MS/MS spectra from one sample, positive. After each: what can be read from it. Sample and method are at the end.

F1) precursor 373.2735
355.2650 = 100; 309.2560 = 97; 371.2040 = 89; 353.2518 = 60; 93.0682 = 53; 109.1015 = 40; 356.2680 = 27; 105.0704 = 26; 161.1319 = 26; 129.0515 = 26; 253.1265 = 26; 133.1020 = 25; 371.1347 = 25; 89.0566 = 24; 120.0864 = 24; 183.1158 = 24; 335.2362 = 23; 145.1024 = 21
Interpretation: Composition C24H37O3+; not identified further. Much of the strong signal is not assigned to this ion. Elutes at 3.1 min.

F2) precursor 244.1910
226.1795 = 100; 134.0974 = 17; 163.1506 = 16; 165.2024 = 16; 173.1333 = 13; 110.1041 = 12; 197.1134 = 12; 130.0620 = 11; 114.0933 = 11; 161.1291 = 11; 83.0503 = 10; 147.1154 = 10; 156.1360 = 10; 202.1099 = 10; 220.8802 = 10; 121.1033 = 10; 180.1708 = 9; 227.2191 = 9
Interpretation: Composition C13H26NO3+; not identified further. Elutes at 3.1 min.

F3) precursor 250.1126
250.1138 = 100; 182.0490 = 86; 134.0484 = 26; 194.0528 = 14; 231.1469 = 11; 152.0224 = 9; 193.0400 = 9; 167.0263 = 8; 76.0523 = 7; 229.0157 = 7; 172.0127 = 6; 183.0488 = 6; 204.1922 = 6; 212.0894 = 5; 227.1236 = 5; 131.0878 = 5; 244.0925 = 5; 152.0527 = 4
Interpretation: Neutral losses: C5H8 to 182.0490. No confident formula. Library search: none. Elutes at 3.2 min.

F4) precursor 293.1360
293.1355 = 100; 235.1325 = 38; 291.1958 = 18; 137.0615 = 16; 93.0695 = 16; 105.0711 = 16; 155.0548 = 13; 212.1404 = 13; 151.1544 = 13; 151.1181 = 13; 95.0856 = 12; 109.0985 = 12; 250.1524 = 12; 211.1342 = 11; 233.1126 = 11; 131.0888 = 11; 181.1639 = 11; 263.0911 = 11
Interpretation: Ion formula probably C14H22NaO5+. Elutes at 3.2 min.

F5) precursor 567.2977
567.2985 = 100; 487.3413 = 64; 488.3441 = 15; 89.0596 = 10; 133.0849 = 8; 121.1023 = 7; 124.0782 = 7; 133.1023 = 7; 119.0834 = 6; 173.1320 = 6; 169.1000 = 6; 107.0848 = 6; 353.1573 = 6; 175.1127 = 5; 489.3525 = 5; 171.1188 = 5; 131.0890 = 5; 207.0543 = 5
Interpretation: Neutral losses: SO3 to 487.3413. By mass alone: 173.1320 C13H17+, 169.1000 C13H13+, 107.0848 C8H11+, 89.0596 C4H9O2+. No confident formula. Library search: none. Elutes at 3.2 min.

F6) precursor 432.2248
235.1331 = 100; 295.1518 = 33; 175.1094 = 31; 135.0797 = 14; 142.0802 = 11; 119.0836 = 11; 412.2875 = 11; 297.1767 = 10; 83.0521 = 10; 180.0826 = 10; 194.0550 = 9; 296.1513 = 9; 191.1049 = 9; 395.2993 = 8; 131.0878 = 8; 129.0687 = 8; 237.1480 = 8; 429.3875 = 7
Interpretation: Ion formula probably C20H34NO9+. This ion alone may not settle the call. Elutes at 3.2 min.
Assigned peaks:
  295.1518 C16H23O5+ loss of C4H11NO4
  237.1480 C14H21O3+ loss of C6H13NO6
  235.1331 C14H19O3+ loss of C6H15NO6
  191.1049 C12H15O2+
  135.0797 C9H11O+
  129.0687 C10H9+

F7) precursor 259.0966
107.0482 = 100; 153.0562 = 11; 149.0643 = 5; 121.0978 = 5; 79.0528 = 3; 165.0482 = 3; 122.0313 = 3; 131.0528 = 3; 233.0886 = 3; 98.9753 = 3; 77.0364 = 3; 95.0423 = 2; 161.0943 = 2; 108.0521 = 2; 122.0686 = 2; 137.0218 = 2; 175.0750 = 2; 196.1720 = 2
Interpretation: Ion C15H15O4+, likely [M+H]+ of C15H14O4; structure open. A better scan would help confirm this. Elutes at 3.2 min.
Assigned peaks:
  107.0482 C7H7O+ loss of C8H8O3
Possible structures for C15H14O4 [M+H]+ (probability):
  Davidigenin, O=C(CCc1ccc(O)cc1)c1ccc(O)cc1O: 0.15
  something else: 0.85

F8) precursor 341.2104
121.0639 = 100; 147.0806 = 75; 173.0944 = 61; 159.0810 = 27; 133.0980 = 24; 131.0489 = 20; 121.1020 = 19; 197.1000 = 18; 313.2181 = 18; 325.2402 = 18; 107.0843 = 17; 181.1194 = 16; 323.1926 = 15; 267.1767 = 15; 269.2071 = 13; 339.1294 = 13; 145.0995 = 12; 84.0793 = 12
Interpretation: By mass alone: 107.0843 C8H11+. No confident formula. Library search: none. Elutes at 3.2 min.

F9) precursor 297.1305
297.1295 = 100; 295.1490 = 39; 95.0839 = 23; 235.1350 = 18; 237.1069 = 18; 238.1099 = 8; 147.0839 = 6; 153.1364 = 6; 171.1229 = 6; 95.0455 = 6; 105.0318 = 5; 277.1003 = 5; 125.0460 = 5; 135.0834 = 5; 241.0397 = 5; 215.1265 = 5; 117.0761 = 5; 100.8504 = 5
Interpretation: Composition C13H22NaO6+; not identified further. A better scan would help confirm this. Elutes at 3.2 min.

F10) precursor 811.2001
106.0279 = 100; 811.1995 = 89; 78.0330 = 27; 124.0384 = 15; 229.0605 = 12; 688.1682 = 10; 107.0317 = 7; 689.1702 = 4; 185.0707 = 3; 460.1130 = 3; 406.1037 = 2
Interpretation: Likely inositol hexanicotinate, O=C(OC1C(OC(=O)c2cccnc2)C(OC(=O)c2cccnc2)C(OC(=O)c2cccnc2)C(OC(=O)c2cccnc2)C1OC(=O)c1cccnc1)c1cccnc1 (C42H30N6O12, [M+H]+). Likely class: Carboxylic acids and derivatives. Elutes at 3.2 min.
Assigned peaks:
  811.1995 C42H31N6O12+ (precursor)
  229.0605 C12H9N2O3+
  124.0384 C6H6NO2+ (*OC(=O)c1cccnc1)
  106.0279 C6H4NO+ (*C(=O)c1cccnc1)
  78.0330 C5H4N+ (*c1cccnc1)
Possible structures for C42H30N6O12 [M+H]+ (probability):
  inositol hexanicotinate, O=C(OC1C(OC(=O)c2cccnc2)C(OC(=O)c2cccnc2)C(OC(=O)c2cccnc2)C(OC(=O)c2cccnc2)C1OC(=O)c1cccnc1)c1cccnc1: 0.81
  something else: 0.19

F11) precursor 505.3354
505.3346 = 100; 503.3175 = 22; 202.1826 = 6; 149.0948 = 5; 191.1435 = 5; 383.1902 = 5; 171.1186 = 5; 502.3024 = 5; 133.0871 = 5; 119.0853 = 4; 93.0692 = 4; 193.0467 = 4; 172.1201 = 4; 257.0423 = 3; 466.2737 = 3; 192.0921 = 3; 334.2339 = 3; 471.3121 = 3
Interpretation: By mass alone: 119.0853 C9H11+, 93.0692 C7H9+. No confident formula. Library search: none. Elutes at 3.3 min.

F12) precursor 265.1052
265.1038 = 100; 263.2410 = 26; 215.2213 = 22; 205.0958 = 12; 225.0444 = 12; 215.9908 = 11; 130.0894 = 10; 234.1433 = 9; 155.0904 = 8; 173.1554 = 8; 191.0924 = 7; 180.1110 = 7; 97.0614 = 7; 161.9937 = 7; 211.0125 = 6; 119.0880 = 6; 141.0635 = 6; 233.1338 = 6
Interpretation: Ion formula probably C14H17O5+. The call may need more than this one scan. Elutes at 3.3 min.

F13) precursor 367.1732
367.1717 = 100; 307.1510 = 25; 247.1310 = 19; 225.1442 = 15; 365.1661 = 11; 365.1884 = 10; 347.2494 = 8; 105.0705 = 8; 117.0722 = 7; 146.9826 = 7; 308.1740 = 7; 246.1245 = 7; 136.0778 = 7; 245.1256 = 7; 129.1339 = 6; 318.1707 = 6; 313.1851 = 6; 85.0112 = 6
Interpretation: Ion formula probably C17H28NaO7+. A better scan would help confirm this. Elutes at 3.3 min.

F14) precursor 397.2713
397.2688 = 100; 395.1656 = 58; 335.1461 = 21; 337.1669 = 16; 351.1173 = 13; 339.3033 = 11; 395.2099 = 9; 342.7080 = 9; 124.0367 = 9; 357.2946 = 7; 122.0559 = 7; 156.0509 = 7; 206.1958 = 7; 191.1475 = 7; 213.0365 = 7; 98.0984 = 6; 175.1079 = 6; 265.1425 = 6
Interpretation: Ion formula probably C24H38NaO3+. This ion alone may not settle the call. Elutes at 3.3 min.

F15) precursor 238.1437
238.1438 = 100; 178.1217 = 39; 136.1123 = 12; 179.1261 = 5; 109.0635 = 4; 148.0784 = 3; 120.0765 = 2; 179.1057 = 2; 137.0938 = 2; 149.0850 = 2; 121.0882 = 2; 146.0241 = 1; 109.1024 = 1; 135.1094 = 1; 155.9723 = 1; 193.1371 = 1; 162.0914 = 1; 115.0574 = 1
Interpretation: Ion C13H20NO3+, likely [M+H]+ of C13H19NO3; structure open. Elutes at 3.3 min.
Assigned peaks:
  238.1438 C13H20NO3+ (precursor)
  179.1057 C11H15O2+ loss of C2H5NO
  178.1217 C11H16NO+ loss of C2H4O2
  136.1123 C9H14N+ loss of C4H6O3
  109.0635 C7H9O+ loss of C6H11NO2

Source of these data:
Organism: Homo sapiens
Instrument: maXis
Preparation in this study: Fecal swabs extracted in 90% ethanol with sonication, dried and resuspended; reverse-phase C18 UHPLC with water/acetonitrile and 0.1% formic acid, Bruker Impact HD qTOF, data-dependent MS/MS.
Extract: 90% ethanol
Material: feces (swab extract)
Study: AMG 500 09202016
